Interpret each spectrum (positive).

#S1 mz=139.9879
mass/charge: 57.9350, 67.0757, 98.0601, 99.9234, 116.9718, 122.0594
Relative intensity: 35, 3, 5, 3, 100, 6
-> Likely inorganic or metal-containing ion. A better scan would help confirm this. Estimated probability 0.78. Eluted at 3.4 min.

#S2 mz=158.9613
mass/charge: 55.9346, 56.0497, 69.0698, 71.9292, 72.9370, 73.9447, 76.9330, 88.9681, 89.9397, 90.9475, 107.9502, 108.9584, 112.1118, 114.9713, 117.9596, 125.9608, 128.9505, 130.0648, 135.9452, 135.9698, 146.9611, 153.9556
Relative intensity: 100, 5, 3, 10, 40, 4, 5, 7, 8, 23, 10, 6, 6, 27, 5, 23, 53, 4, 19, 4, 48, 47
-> Likely inorganic or metal-containing ion. Estimated probability 0.80. Eluted at 3.4 min.

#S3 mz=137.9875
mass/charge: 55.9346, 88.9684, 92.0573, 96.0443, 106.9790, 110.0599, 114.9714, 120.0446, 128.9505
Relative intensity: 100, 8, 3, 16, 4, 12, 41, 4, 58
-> Likely inorganic or metal-containing ion. Estimated probability 0.80. Eluted at 3.4 min.

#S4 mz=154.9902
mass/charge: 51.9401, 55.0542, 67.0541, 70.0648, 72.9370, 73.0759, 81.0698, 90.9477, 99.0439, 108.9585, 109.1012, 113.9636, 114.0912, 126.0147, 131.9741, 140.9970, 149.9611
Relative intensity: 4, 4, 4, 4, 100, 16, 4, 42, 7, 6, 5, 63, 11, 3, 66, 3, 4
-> Likely iron adduct ion: FeC4H7N2O+. Estimated probability 0.95. Eluted at 3.4 min.

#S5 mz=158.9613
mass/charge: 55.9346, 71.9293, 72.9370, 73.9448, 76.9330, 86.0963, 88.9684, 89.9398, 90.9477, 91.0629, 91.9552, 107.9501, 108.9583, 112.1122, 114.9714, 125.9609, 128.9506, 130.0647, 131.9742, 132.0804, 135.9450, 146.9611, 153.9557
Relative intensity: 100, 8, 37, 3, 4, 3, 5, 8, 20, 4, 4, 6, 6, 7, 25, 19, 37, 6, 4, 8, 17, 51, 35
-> Likely inorganic or metal-containing ion. Estimated probability 0.80. Eluted at 3.4 min.

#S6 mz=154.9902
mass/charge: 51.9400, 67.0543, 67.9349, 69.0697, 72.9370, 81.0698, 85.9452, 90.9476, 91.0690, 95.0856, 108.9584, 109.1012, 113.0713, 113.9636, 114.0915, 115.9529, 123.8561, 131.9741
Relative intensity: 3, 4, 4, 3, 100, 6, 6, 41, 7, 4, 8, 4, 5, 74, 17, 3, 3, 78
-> Likely inorganic or metal-containing ion. Estimated probability 0.80. Eluted at 3.5 min.

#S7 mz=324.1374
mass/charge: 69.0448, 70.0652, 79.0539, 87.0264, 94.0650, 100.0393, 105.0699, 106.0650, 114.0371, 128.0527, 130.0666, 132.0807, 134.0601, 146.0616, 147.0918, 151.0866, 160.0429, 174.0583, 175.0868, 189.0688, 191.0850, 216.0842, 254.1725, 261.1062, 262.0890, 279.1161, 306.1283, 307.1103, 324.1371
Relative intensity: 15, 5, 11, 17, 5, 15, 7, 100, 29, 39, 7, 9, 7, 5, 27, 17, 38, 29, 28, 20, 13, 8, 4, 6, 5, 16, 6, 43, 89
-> Losses from the precursor: NH3 to 307.1103, CH3NO to 279.1161. [M+H]+ of C15H21N3O3S; best candidate, uncertain: CC1(C)SC(CNC(=O)C(N)c2ccccc2)NC1C(=O)O. Likely class: Carboxylic acids and derivatives. Estimated probability 0.70. Eluted at 3.5 min.
Possible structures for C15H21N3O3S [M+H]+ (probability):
  0.70 CC1(C)SC(CNC(=O)C(N)c2ccccc2)NC1C(=O)O
  0.30 not listed

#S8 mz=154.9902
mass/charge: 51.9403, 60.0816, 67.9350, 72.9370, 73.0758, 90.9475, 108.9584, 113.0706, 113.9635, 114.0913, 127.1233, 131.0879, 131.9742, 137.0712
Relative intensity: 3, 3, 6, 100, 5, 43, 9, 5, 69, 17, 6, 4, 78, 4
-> Likely inorganic or metal-containing ion. Estimated probability 0.80. Eluted at 3.6 min.

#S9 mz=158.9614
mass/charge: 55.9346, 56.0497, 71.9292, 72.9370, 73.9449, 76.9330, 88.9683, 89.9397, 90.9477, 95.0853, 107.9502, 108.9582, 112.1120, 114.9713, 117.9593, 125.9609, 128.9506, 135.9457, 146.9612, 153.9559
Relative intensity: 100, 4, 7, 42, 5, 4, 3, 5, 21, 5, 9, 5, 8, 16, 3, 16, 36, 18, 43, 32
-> Likely inorganic or metal-containing ion. Estimated probability 0.80. Eluted at 3.6 min.

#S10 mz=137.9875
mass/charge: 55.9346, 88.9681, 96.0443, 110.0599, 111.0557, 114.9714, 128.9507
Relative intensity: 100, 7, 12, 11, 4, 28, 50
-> Likely inorganic or metal-containing ion. Estimated probability 0.80. Eluted at 3.6 min.

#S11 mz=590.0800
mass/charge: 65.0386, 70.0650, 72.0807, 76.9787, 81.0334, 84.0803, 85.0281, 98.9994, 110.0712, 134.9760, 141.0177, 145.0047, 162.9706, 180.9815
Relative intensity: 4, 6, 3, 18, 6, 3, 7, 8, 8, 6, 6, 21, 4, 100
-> Likely formula C18H27Cl3O14 ([M+NH4]+, ion C18H31Cl3NO14+). Estimated probability 0.74. Eluted at 3.6 min.

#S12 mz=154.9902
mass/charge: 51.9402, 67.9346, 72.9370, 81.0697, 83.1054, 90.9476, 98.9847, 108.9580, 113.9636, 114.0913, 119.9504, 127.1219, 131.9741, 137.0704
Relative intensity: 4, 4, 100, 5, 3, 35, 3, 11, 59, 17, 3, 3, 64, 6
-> Likely inorganic or metal-containing ion. Estimated probability 0.80. Eluted at 3.6 min.

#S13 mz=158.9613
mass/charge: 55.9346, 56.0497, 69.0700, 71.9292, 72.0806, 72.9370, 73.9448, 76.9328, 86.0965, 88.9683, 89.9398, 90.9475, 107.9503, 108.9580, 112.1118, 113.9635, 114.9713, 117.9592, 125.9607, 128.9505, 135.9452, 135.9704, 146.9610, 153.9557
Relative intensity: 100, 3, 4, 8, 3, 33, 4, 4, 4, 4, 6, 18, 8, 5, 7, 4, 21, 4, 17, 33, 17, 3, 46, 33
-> Likely inorganic or metal-containing ion. Estimated probability 0.80. Eluted at 3.6 min.

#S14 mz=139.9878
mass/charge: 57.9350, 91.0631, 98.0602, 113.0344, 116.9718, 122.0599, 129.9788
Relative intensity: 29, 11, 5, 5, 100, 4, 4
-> Likely inorganic or metal-containing ion. Estimated probability 0.80. Eluted at 3.6 min.

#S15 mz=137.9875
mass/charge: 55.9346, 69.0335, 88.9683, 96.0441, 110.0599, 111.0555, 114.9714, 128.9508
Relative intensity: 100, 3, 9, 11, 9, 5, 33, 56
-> Likely inorganic or metal-containing ion. Estimated probability 0.80. Eluted at 3.6 min.

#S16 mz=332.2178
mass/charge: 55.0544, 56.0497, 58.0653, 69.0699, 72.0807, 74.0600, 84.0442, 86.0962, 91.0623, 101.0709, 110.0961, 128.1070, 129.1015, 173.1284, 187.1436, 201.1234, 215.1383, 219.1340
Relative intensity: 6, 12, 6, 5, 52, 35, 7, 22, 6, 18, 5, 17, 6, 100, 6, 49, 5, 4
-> Likely formula C15H29N3O5 ([M+H]+, ion C15H30N3O5+). Estimated probability 0.97. Eluted at 3.7 min.
Possible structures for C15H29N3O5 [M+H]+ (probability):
  0.20 Thr-Val-Leu, CC(C)CC(NC(=O)C(NC(=O)C(N)C(C)O)C(C)C)C(=O)O
  0.14 Thr-Val-Ile, CCC(C)C(NC(=O)C(NC(=O)C(N)C(C)O)C(C)C)C(=O)O
  0.66 not listed

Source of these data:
Organism: Mus musculus
MS platform: Q Exactive
Study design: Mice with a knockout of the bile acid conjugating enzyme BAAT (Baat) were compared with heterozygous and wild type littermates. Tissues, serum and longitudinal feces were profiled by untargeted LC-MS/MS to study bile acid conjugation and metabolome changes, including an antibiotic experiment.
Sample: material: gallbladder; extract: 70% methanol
Study: BAAT knockout mouse metabolome
